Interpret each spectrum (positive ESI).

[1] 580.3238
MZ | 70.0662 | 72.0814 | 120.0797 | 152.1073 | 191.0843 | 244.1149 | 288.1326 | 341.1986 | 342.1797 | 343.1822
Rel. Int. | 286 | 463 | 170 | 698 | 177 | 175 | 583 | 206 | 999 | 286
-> Low-mass fragments fit 72.0814 C4H10N+, 70.0662 C4H8N+. Formula: undetermined. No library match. RT = 1.4 min

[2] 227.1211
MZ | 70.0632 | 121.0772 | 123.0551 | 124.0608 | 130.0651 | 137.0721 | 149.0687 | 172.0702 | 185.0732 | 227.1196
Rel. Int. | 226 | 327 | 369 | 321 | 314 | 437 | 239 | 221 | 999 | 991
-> Neutral losses: C3H6 to 185.0732. Formula: undetermined. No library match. RT = 1.6 min

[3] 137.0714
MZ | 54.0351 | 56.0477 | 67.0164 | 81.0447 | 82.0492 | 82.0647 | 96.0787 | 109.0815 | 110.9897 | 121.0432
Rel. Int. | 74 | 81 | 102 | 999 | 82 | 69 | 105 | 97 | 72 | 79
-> Ion formula probably C7H9N2O+. Confidence 0.83. RT = 1.7 min.
Peak assignments: 54.0351 C3H4N+; 56.0477 C3H6N+; 67.0164 C4H3O+; 81.0447 C4H5N2+; 82.0647 C5H8N+

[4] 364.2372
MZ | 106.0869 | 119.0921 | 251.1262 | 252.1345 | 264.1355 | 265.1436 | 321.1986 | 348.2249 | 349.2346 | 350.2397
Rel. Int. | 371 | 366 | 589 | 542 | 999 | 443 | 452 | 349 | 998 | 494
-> Ion formula probably C23H30N3O+. This scan alone may not settle the call. Some main peaks are unassigned, so the spectrum may be mixed. RT = 2.2 min

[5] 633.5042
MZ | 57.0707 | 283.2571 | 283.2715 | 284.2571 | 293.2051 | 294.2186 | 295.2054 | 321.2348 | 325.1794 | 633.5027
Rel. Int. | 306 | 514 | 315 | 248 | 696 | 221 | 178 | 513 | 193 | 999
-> Low-mass fragments fit 57.0707 C4H9+. Formula: undetermined. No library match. RT = 3.5 min

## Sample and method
Source: Antarctic bacteria
Acquired on: Agilent QTOF
Study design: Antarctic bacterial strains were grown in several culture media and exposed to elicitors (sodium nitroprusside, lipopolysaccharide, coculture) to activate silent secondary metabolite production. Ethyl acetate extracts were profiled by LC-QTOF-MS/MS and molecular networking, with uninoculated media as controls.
Run details: medium: YES; treatment: sodium nitroprusside (SNP)
Dataset: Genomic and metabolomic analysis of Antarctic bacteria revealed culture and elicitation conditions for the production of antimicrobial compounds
